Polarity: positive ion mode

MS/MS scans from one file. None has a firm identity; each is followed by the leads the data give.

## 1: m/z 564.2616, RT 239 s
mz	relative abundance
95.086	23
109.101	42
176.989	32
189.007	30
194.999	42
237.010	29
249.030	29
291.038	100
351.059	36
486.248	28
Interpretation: By mass alone: 109.101 C8H13+, 95.086 C7H11+.

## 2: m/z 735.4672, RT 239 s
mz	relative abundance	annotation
92.024	49
92.031	58
95.086	36	C7H11+
109.101	86	C8H13+
121.101	30	C9H13+
147.116	30	C11H15+
203.179	42	C15H23+
405.349	43
423.360	100
441.372	54	C30H49O2+
Interpretation: Ion formula C41H67O11+; adduct and structure open. Estimated probability 0.97.

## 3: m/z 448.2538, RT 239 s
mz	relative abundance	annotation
233.154	100	C15H21O2+
251.164	73	C15H23O3+
Interpretation: Ion formula C21H38NO9+; adduct and structure open. This ion alone may not settle the call. Estimated probability 0.97.

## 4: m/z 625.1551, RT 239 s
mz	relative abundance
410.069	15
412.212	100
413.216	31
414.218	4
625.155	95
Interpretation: Ion formula C31H29O14+; adduct and structure open. A better scan would help confirm this. Some main peaks are unassigned, so the spectrum may be mixed.

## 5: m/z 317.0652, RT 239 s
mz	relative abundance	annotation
92.029	13
302.042	60	C15H10O7+•
317.065	100	C16H13O7+ precursor
Interpretation: Ion formula C16H13O7+; adduct and structure open. Estimated probability 0.99.

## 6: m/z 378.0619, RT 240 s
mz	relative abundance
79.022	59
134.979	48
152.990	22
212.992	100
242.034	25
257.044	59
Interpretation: Not annotated.

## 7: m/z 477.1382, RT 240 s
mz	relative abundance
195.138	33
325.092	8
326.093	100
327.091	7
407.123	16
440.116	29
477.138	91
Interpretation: Tentative composition C23H25O11+. A better scan would help confirm this.

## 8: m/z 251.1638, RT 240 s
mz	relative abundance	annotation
57.071	100	C4H9+
85.065	90	C5H9O+
107.086	49	C8H11+
Interpretation: Ion C15H23O3+, likely [M+H]+ of C15H22O3; structure open. Estimated probability 0.88.

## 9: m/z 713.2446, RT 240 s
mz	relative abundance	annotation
92.024	47
92.030	72
571.288	74	C30H44NaO9+
615.275	100
Interpretation: Ion C31H46NaO15S+, likely [M+Na]+ of C31H46O15S; structure open. Likely class: Prenol lipids. This ion alone may not settle the call. Estimated probability 0.91.

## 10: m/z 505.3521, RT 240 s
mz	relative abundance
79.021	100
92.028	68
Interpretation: Ion formula C30H49O6+; adduct and structure open. A better scan would help confirm this. Some main peaks are unassigned, so the spectrum may be mixed.

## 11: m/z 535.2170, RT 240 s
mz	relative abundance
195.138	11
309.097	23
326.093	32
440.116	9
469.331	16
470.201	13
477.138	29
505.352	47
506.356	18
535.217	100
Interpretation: Ion formula C27H35O11+; adduct and structure open. A better scan would help confirm this.

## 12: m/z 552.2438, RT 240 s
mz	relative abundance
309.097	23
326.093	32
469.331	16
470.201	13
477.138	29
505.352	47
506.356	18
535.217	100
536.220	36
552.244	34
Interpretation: Ion formula C27H38NO11+; adduct and structure open. A better scan would help confirm this.

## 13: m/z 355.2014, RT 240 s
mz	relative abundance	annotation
92.028	33
110.096	100	C7H12N+
355.201	69	C21H27N2O3+ precursor
Interpretation: Tentative composition C21H27N2O3+. Estimated probability 0.78.

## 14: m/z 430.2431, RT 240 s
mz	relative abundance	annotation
186.221	17	C12H28N+
219.174	9	C15H23O+
223.169	9	C14H23O2+
227.164	23	C13H23O3+
253.092	22	C9H17O8+
265.092	79	C10H17O8+
430.243	100	C21H36NO8+ precursor
Interpretation: Ion formula C21H36NO8+; adduct and structure open. A better scan would help confirm this. Estimated probability 0.97.

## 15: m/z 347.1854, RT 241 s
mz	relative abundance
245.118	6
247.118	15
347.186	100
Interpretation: Ion formula C20H27O5+; adduct and structure open. A better scan would help confirm this.

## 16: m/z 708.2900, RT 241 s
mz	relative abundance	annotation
247.118	15	C11H19O6+
285.185	10	C19H25O2+
347.186	100	C20H27O5+
348.189	21
610.322	9	C31H48NO11+ loss of H2O4S
673.253	32	C31H45O14S+ loss of H2O + NH3
674.257	14
690.279	24	C31H48NO14S+ loss of H2O
695.236	17
708.290	86	C31H50NO15S+ precursor
Interpretation: Ion formula C31H50NO15S+; adduct and structure open. Likely class: Prenol lipids. A better scan would help confirm this. Estimated probability 0.96.

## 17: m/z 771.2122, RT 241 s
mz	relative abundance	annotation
92.030	9
147.044	100	C9H7O2+
317.065	13	C16H13O7+
Interpretation: Ion formula C37H39O18+; adduct and structure open. Estimated probability 0.94.

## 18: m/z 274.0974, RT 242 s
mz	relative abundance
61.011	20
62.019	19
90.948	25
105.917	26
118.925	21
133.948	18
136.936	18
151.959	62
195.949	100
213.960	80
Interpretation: Reads as inorganic or metal-containing ion. Estimated probability 0.80.

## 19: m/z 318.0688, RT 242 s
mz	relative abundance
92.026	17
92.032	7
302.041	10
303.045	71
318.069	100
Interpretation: Ion formula C16H13O7+; adduct and structure open. The selected precursor is its M+1 isotope peak.

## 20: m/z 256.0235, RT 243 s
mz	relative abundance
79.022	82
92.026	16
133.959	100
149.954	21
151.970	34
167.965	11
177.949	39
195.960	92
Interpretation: Reads as inorganic or metal-containing ion. Estimated probability 0.80.

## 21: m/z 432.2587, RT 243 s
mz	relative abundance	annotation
266.100	54
267.107	9	C10H19O8+
432.259	100	C21H38NO8+ precursor
Interpretation: Ion C21H38NO8+, likely [M+NH4]+ of C21H34O8; structure open. Likely class: Prenol lipids. A better scan would help confirm this. Estimated probability 0.90.

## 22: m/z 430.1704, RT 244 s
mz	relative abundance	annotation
234.103	28
249.090	26
283.102	100	C10H19O9+
284.102	8
288.097	10
289.164	19	C14H25O6+
363.200	8
398.238	10
403.194	19
430.170	43	C19H28NO10+ precursor
Interpretation: Tentative composition C19H28NO10+. A better scan would help confirm this. Estimated probability 0.87.

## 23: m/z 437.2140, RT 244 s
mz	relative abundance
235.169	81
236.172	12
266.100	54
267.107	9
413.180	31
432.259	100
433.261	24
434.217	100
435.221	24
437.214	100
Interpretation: Ion formula C21H34NaO8+; adduct and structure open. This ion alone may not settle the call. Some main peaks are unassigned, so the spectrum may be mixed.

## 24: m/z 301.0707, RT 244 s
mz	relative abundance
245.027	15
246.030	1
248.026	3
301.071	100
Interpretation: Tentative composition C16H13O6+.

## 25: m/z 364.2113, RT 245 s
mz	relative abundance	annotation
57.070	29	C4H9+
92.025	25	C6H4O+•
216.138	46	C14H18NO+
233.117	26	C14H17O3+
262.143	66
364.211	100	C20H30NO5+ precursor
Interpretation: Ion C20H30NO5+, likely [M+H]+ of C20H29NO5; structure open. Estimated probability 0.89.

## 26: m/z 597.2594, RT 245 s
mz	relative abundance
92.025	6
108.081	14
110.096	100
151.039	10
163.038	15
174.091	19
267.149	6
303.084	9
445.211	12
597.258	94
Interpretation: Candidate ion formulas, none certain: C35H37N2O7+ (95% of fragment height). If right, neutral C35H36N2O7, [M+H]+. Under C35H37N2O7+: peaks explained: 445.211 C27H29N2O4+, 267.149 C17H19N2O+, 174.091 C11H12NO+, 163.038 C9H7O3+, 151.039 C8H7O3+, 110.096 C7H12N+, 108.081 C7H10N+.

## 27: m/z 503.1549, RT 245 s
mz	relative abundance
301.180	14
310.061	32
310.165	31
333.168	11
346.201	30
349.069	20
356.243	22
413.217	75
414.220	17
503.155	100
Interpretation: Ion formula C25H27O11+; adduct and structure open. A better scan would help confirm this. Some main peaks are unassigned, so the spectrum may be mixed.

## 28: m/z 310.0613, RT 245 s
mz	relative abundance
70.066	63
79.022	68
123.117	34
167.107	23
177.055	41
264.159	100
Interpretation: By mass alone: 70.066 C4H8N+.

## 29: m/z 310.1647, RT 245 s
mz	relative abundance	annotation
70.066	64	C4H8N+
79.022	71
167.106	34	C10H15O2+
177.054	34	C10H9O3+
264.159	100	C15H22NO3+ loss of CH2O2
310.165	57	C16H24NO5+ precursor
Interpretation: Tentative composition C16H24NO5+. Estimated probability 0.83.

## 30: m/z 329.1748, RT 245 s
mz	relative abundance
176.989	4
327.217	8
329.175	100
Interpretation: Tentative composition C20H25O4+. A better scan would help confirm this.

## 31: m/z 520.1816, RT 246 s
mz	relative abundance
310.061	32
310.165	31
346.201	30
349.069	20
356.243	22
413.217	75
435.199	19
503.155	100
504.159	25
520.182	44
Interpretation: Ion formula C25H30NO11+; adduct and structure open. A better scan would help confirm this.

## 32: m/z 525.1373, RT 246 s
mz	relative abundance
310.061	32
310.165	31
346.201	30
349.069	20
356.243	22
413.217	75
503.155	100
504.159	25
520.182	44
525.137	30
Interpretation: Ion formula C25H26NaO11+; adduct and structure open. This ion alone may not settle the call. Some main peaks are unassigned, so the spectrum may be mixed.

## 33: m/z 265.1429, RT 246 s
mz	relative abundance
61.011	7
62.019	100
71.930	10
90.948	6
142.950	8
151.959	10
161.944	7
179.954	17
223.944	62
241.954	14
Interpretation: Tentative composition C15H21O4+. Some main peaks are unassigned, so the spectrum may be mixed.

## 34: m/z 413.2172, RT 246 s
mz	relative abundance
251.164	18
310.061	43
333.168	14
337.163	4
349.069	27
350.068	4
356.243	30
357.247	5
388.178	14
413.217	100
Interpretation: Ion formula C21H33O8+; adduct and structure open. A better scan would help confirm this.
